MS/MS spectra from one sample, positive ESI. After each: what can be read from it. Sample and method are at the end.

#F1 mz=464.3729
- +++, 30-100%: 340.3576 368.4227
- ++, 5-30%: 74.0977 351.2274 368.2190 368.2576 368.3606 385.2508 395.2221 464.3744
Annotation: Ion formula probably C28H50NO4+. RT = 5.1 min.
Peaks:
  464.3744 C28H50NO4+ (precursor)
  340.3576 C22H46NO+
  74.0977 C4H12N+

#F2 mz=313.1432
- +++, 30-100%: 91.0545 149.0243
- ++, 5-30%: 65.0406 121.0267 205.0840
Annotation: Likely Benzyl butyl phthalate, CCCCOC(=O)c1ccccc1C(=O)OCc1ccccc1 or a close isomer (C19H20O4, [M+H]+). Likely class: Benzene and substituted derivatives. RT = 5.1 min.
Peaks:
  149.0243 C8H5O3+
  91.0545 C7H7+
Chance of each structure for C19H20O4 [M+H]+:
  Benzyl butyl phthalate, CCCCOC(=O)c1ccccc1C(=O)OCc1ccccc1, p=0.45
  not listed, p=0.55

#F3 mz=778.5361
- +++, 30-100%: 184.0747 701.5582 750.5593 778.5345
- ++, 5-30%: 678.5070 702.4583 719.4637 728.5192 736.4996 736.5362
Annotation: Ion formula probably C44H77NO8P+. RT = 5.2 min

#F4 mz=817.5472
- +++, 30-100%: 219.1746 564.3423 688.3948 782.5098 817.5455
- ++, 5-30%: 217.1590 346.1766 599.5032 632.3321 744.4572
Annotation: Ion C48H73N4O7+, likely [M+NH4]+ of C48H69N3O7; structure open. RT = 5.3 min.
Peaks:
  817.5455 C48H73N4O7+ (precursor)
  782.5098 C48H68N3O6+ loss of H2O + NH3
  744.4572 C44H62N3O7+ loss of C4H11N
  688.3948 C40H54N3O7+
  632.3321 C36H46N3O7+
  564.3423 C33H46N3O5+
  346.1766 C18H24N3O4+
  219.1746 C15H23O+
  217.1590 C15H21O+
Chance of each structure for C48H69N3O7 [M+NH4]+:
  CC(C)(C)c1cc(Cn2c(=O)n(Cc3cc(C(C)(C)C)c(O)c(C(C)(C)C)c3)c(=O)n(C(O)c3cc(C(C)(C)C)c(O)c(C(C)(C)C)c3)c2=O)cc(C(C)(C)C)c1O (in silico), p=0.12
  CC(C)(C)c1cc(Cn2c(=O)n(Cc3cc(C(C)(C)C)c(O)c(C(C)(C)C)c3)c(=O)n(Cc3cc(C(C)(C)C)c(O)c(C(C)(C)CO)c3)c2=O)cc(C(C)(C)C)c1O (in silico), p=0.04
  not listed, p=0.84

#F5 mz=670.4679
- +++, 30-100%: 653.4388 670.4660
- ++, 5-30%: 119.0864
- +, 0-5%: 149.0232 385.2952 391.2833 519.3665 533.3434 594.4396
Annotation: Ion C40H64NO7+, likely [M+NH4]+ of C40H60O7; structure open. A better scan would help confirm this. RT = 5.3 min.
Peaks:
  670.4660 C40H64NO7+ (precursor)
  653.4388 C40H61O7+ loss of NH3
  519.3665 C31H51O6+
  119.0864 C9H11+
Chance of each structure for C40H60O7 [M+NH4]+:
  CCCCCCCCCCCCCCCCCC(=O)OCC(O)C1OC(c2ccc(C)cc2)OC2COC(c3ccc(C)cc3)OC21, p=0.27
  not listed, p=0.73

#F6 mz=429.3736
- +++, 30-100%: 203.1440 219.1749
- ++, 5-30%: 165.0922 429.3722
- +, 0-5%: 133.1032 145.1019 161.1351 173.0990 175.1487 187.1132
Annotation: Composition C29H49O2+; not identified further. A better scan would help confirm this. RT = 5.7 min.
Peaks:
  429.3722 C29H49O2+ (precursor)
  219.1749 C15H23O+
  203.1440 C14H19O+
  165.0922 C10H13O2+
  145.1019 C11H13+

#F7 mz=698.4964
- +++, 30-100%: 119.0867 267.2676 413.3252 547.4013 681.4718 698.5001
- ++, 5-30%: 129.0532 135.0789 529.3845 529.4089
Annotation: Ion formula probably C42H68NO7+. RT = 5.8 min.
Peaks:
  698.5001 C42H68NO7+ (precursor)
  681.4718 C42H65O7+ loss of NH3
  547.4013 C33H55O6+
  529.4089 C30H57O7+
  413.3252 C24H45O5+
  267.2676 C18H35O+
  119.0867 C9H11+
Chance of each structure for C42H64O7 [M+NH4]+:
  CCCCCCCCCCCCCCCCCC(=O)OCC(O)C1OC(c2ccc(C)c(C)c2)OC2COC(c3ccc(C)c(C)c3)OC21, p=0.23
  not listed, p=0.77

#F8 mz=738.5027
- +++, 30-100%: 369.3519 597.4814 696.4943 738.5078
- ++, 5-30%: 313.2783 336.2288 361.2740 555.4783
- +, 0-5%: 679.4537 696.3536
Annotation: Likely the lipid PE 36:5 (C41H72NO8P, [M+H]+). RT = 6.0 min.
Peaks:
  738.5078 C41H73NO8P+ (precursor)
  696.4943 C39H71NO7P+ loss of C2H2O
  555.4783 C37H63O3+
  369.3519 C27H45+
  361.2740 C23H37O3+
  336.2288 C16H35NO4P+

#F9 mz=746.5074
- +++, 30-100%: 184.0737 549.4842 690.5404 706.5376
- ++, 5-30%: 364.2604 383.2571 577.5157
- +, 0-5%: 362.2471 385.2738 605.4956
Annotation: Ion formula probably C43H73NO7P+. A better scan would help confirm this. RT = 6.2 min

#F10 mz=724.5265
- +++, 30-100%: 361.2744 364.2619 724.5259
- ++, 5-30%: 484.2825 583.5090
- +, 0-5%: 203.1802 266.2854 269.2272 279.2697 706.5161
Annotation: A weak lead: PE O-36:5, C41H74NO7P, [M+H]+. RT = 6.6 min.
Peaks:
  724.5259 C41H75NO7P+ (precursor)
  706.5161 C41H73NO6P+ loss of H2O
  583.5090 C39H67O3+
  484.2825 C25H43NO6P+
  361.2744 C23H37O3+
  279.2697 C19H35O+
  269.2272 C20H29+
  266.2854 C18H36N+
  203.1802 C15H23+

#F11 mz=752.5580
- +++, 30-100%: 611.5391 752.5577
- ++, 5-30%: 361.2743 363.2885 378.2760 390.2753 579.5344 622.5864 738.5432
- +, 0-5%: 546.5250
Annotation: Likely the lipid PE O-38:5 (C43H78NO7P, [M+H]+). RT = 7.0 min.
Peaks:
  752.5577 C43H79NO7P+ (precursor)
  738.5432 C42H77NO7P+ loss of CH2
  611.5391 C41H71O3+
  579.5344 C37H71O4+
  546.5250 C36H68NO2+
  390.2753 C20H41NO4P+
  378.2760 C19H41NO4P+
  363.2885 C23H39O3+
  361.2743 C23H37O3+

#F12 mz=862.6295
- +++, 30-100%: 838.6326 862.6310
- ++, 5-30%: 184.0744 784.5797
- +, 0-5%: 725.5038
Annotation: Ion formula probably C50H89NO8P+. RT = 7.1 min

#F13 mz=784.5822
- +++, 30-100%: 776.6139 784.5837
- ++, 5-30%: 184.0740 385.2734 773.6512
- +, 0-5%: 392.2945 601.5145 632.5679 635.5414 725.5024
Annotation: Ion formula probably C44H83NO8P+. Some main peaks are unassigned, so the spectrum may be mixed. RT = 7.4 min

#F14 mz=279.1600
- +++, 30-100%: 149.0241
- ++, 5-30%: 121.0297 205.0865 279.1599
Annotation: Ion C16H23O4+, likely [M+H]+ of C16H22O4; structure open. RT = 7.5 min.
Peaks:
  279.1599 C16H23O4+ (precursor)
  205.0865 C12H13O3+ loss of C4H10O
  149.0241 C8H5O3+
  121.0297 C7H5O2+
Chance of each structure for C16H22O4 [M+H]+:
  Octyl hydrogen phthalate, CCCCCCCCOC(=O)c1ccccc1C(=O)O, p=0.30
  Dibutyl phthalate, CCCCOC(=O)c1ccccc1C(=O)OCCCC, p=0.15
  Diisobutyl phthalate, CC(C)COC(=O)c1ccccc1C(=O)OCC(C)C, p=0.07
  MEHP, CCCCC(CC)COC(=O)c1ccccc1C(=O)O, p=0.03
  not listed, p=0.45

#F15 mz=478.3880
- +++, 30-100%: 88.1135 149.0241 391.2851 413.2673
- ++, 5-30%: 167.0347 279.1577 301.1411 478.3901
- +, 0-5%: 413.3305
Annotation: Ion formula probably C29H52NO4+. This spectrum alone may not be enough to confirm it. RT = 7.6 min.
Peaks:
  478.3901 C29H52NO4+ (precursor)
  391.2851 C24H39O4+ loss of C5H13N
  279.1577 C16H23O4+
  167.0347 C8H7O4+
  149.0241 C8H5O3+
  88.1135 C5H14N+

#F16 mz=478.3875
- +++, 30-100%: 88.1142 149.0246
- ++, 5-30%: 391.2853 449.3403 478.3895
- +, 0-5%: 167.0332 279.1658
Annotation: Ion formula probably C29H52NO4+. This spectrum alone may not be enough to confirm it. Some main peaks are unassigned, so the spectrum may be mixed. RT = 7.7 min

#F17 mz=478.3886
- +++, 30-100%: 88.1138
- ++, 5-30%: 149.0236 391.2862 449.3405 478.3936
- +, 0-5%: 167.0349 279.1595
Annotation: Ion formula probably C29H52NO4+. A better scan would help confirm this. Some main peaks are unassigned, so the spectrum may be mixed. RT = 8.0 min

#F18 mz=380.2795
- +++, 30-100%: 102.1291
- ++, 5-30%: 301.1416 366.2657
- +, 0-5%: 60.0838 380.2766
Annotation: Ranked ion formulas (unconfirmed): C22H38NO4+ 0.65. If right, neutral C22H37NO4, [M+H]+. Assuming C22H38NO4+: assigned ions: 366.2657 C21H36NO4+, 102.1291 C6H16N+. RT = 8.8 min

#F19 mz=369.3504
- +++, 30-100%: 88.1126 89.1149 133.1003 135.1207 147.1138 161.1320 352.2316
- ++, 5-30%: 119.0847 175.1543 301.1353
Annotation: Composition C27H45+; not identified further. A better scan would help confirm this. RT = 10.5 min

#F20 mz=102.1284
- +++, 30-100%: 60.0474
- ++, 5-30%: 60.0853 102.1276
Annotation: Ion formula probably C6H16N+. Some main peaks are unassigned, so the spectrum may be mixed. RT = 13.3 min

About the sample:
Sample origin: Mus musculus
Method: QTOF positive mode
Material: retinal tissue
Time: 1 year old
Sex: male
Dataset: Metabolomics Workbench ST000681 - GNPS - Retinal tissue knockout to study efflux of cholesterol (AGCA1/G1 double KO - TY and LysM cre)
